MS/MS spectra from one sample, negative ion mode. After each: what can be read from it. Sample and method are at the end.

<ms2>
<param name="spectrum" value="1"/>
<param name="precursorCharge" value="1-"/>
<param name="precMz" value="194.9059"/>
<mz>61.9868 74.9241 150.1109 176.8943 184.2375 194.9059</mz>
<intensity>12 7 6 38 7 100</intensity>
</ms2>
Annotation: Reads as inorganic or metal-containing ion. (p = 0.65). tR 6.3 min. Collision energy 24.

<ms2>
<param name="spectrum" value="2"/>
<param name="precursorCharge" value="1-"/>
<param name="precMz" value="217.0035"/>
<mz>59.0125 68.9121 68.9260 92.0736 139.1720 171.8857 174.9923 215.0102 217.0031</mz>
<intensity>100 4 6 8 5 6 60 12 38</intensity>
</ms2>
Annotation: Neutral losses: C2H2O to 174.9923. Formula candidates: C4H11O6P2-, score 0.58. If right, neutral C4H12O6P2, [M-H]-. Under C4H11O6P2-: fragments: 174.9923 C2H9O5P2-, 59.0125 C2H3O2-. tR 6.4 min. Collision energy 24.

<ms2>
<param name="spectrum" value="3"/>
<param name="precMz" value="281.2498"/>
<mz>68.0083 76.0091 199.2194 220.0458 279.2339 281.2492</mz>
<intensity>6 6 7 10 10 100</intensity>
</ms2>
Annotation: Ion formula probably C18H33O2-. A better scan would help confirm this. tR 6.4 min. Collision energy 24.

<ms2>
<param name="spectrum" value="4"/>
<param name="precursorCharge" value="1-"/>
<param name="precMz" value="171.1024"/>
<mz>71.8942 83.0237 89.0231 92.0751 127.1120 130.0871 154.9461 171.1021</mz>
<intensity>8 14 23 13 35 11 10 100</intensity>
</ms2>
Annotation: Ion formula probably C9H15O3-. A better scan would help confirm this. The spectrum may be mixed. tR 6.4 min. Collision energy 24.

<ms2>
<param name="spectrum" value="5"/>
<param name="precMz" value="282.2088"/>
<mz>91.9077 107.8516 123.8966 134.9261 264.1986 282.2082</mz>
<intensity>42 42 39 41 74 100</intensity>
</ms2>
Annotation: Ion formula probably C16H28NO3-. A better scan would help confirm this. tR 6.4 min. Collision energy 24.

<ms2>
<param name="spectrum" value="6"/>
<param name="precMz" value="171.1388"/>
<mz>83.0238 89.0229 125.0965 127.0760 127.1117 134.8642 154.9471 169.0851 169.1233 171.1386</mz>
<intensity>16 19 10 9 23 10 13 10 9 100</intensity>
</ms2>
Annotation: Ion formula probably C10H19O2-. A better scan would help confirm this. The spectrum may be mixed. tR 6.4 min. Collision energy 24.

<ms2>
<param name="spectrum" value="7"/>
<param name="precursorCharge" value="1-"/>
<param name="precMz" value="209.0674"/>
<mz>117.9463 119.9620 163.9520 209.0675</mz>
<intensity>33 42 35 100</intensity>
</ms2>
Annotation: Reads as inorganic or metal-containing ion. A better scan would help confirm this. (p = 0.78). tR 6.4 min. Collision energy 24.

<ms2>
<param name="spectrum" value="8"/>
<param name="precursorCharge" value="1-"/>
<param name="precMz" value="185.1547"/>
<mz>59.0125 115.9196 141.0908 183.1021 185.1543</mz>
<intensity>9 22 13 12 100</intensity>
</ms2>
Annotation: Ion formula probably C11H21O2-. A better scan would help confirm this. The spectrum may be mixed. tR 6.5 min. Collision energy 24.

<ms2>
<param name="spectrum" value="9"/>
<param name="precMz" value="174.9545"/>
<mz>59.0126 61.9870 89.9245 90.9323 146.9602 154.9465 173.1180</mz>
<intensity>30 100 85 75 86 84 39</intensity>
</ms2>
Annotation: Reads as inorganic or metal-containing ion. (p = 0.80). tR 6.5 min. Collision energy 24.

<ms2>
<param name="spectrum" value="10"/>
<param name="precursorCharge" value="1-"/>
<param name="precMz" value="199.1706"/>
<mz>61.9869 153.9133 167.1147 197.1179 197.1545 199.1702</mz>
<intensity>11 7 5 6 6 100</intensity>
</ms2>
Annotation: Ion formula probably C12H23O2-. tR 6.5 min. Collision energy 24.

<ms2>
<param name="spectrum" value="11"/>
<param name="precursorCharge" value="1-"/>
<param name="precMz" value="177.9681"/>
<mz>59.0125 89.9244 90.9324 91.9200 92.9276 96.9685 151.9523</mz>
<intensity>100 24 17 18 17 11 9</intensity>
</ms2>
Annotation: Reads as inorganic or metal-containing ion. (p = 0.80). tR 6.5 min. Collision energy 24.

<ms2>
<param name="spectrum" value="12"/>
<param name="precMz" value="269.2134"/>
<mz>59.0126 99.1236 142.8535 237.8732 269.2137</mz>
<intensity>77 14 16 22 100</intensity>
<label>"C2H3O2-" "" "" "" "C16H29O3- (precursor)"</label>
</ms2>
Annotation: Ion formula probably C16H29O3-. A better scan would help confirm this. (p = 0.70) The spectrum may be mixed. tR 6.5 min. Collision energy 24.

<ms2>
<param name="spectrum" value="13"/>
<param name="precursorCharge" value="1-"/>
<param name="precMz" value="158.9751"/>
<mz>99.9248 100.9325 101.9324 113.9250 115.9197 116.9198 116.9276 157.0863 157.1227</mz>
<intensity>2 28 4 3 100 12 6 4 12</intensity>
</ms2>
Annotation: Reads as inorganic or metal-containing ion. (p = 0.80). tR 6.5 min. Collision energy 24.

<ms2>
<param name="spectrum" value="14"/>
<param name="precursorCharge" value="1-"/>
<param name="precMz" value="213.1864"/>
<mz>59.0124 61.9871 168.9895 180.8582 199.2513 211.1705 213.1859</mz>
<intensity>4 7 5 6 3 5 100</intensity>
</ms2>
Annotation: Ion formula probably C13H25O2-. A better scan would help confirm this. tR 6.5 min. Collision energy 24.

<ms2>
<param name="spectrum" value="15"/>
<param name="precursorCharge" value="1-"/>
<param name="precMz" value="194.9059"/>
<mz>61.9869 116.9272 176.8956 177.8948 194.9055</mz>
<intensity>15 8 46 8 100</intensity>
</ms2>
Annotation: Reads as inorganic or metal-containing ion. (p = 0.65). tR 6.5 min. Collision energy 24.

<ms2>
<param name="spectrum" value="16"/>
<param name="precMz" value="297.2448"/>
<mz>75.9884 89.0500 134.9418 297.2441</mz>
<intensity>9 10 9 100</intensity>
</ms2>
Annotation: Ion formula probably C18H33O3-. A better scan would help confirm this. The spectrum may be mixed. tR 6.5 min. Collision energy 24.

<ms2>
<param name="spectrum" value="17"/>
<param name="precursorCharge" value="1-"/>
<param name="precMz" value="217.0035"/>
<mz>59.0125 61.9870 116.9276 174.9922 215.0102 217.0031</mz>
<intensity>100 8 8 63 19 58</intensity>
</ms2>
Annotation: Neutral losses: C2H2O to 174.9922. Formula candidates: C5H5N4O4S-, score 0.77. If right, neutral C5H6N4O4S, [M-H]-. tR 6.5 min. Collision energy 24.

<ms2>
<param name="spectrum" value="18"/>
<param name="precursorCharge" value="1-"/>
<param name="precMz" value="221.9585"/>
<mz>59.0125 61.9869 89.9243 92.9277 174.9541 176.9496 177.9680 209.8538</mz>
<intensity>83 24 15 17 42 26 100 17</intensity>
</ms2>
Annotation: Reads as inorganic or metal-containing ion. (p = 0.80). tR 6.5 min. Collision energy 24.

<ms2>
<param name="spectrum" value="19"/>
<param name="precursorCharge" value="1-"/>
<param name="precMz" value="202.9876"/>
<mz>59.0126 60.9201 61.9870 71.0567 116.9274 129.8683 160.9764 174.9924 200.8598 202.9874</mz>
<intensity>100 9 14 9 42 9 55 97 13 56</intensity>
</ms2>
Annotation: Neutral losses: CO to 174.9924, C2H2O to 160.9764. Formula candidates: C3H9O6P2-, score 0.78; C5H4N2O5P-, score 0.10. Under C3H9O6P2-: fragments: 174.9924 C2H9O5P2-, 160.9764 CH7O5P2-, 59.0126 C2H3O2-. tR 6.5 min. Collision energy 24.

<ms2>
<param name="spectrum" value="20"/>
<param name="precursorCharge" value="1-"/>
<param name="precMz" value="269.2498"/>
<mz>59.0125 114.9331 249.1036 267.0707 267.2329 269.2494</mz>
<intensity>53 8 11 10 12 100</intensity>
<label>"C2H3O2-" "" "" "" "" "C17H33O2- (precursor)"</label>
</ms2>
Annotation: Ion formula probably C17H33O2-. (p = 0.64) The spectrum may be mixed. tR 6.6 min. Collision energy 24.

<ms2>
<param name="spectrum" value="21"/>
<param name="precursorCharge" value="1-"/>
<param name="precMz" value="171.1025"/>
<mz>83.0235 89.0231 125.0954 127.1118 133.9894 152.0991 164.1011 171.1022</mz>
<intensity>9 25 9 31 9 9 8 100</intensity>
<label>"" "C3H5O3- (C6H10 lost)" "" "C8H15O- (CO2 lost)" "" "" "" "C9H15O3- (precursor)"</label>
</ms2>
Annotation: Ion formula probably C9H15O3-. A better scan would help confirm this. (p = 0.89) The spectrum may be mixed. tR 6.6 min. Collision energy 24.

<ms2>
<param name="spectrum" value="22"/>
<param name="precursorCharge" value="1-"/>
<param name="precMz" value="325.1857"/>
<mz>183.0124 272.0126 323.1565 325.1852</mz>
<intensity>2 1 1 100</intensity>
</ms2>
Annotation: Ion formula probably C18H29O3S-. A better scan would help confirm this. tR 6.6 min. Collision energy 24.

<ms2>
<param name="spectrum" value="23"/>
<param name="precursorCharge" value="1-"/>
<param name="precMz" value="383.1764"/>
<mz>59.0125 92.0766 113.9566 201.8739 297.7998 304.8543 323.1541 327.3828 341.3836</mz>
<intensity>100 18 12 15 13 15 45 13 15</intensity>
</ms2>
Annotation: Neutral losses: C2H4O2 to 323.1541. tR 6.6 min. Collision energy 24.

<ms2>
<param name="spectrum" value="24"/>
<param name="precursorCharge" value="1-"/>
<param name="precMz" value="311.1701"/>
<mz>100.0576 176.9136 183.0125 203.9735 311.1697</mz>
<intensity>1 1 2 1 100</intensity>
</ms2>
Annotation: Ion formula probably C17H27O3S-. A better scan would help confirm this. tR 6.7 min. Collision energy 24.

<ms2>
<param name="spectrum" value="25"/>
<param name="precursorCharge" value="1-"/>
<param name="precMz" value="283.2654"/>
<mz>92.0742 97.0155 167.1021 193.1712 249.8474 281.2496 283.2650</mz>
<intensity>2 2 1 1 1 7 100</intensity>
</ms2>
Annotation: C18H35O2-; most likely C18H36O2 as [M-H]-. No structure assigned. tR 6.7 min. Collision energy 24.

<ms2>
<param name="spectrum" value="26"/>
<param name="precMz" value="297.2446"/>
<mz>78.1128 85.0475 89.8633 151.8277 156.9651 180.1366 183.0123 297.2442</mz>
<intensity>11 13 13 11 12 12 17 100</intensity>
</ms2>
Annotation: Ion formula probably C18H33O3-. A better scan would help confirm this. The spectrum may be mixed. tR 6.7 min. Collision energy 24.

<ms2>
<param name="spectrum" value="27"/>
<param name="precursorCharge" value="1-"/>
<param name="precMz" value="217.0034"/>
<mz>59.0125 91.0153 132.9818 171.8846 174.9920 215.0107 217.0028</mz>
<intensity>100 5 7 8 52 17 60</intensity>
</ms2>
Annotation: Neutral losses: C2H2O to 174.9920. Formula candidates: C5H5N4O4S-, score 0.85. If right, neutral C5H6N4O4S, [M-H]-. tR 6.7 min. Collision energy 24.

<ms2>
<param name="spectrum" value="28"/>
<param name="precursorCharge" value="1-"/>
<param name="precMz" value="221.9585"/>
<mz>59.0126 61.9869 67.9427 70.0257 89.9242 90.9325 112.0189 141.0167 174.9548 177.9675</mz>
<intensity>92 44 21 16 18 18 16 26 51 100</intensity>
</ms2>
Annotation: Reads as inorganic or metal-containing ion. (p = 0.80). tR 6.7 min. Collision energy 24.

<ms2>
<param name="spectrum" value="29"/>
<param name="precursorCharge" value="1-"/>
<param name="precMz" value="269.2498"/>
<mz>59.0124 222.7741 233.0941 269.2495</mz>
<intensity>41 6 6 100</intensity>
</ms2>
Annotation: Ion formula C17H33O2-; adduct and structure open. A better scan would help confirm this. The spectrum may be mixed. tR 6.7 min. Collision energy 24.

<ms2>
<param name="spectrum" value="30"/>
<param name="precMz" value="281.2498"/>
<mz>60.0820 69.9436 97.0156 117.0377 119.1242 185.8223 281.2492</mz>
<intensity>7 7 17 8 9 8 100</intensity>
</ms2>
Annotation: Ion formula probably C18H33O2-. A better scan would help confirm this. tR 6.8 min. Collision energy 24.

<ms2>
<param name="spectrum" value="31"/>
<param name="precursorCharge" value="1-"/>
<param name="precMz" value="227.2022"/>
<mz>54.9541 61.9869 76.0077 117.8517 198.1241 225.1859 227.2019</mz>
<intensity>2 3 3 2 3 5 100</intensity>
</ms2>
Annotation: Ion formula probably C14H27O2-. tR 6.8 min. Collision energy 24.

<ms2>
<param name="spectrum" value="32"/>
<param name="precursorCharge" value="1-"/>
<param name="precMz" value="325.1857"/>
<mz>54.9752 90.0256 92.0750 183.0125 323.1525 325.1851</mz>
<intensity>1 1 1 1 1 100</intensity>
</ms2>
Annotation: Ion formula probably C18H29O3S-. A better scan would help confirm this. tR 6.8 min. Collision energy 24.

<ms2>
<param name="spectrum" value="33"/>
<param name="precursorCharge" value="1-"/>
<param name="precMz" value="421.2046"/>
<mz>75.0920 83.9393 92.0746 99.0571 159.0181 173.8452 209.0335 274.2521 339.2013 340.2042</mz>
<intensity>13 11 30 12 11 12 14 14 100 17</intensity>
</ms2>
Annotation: No confident match or formula. tR 6.8 min. Collision energy 24.

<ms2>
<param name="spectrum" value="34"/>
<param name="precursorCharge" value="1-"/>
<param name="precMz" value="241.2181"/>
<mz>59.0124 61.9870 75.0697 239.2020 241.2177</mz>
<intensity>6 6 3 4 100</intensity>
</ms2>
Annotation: Ion formula probably C15H29O2-. tR 6.8 min. Collision energy 24.

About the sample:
Sample origin: Homo sapiens
Mass spectrometer: Thermo Q Exactive Orbitrap
Genotype: IFITM3 overexpression
Material: cultured cells
Strain: K562
Sample: chromatography: Reversed phase; ACQUITY UPLC HSS T3 (150 x 2.1mm,1.8um); group: K562 Oe-IFITM3
Title: IFN-inducible phospholipid levels govern endosomal antiviral immunity
Repository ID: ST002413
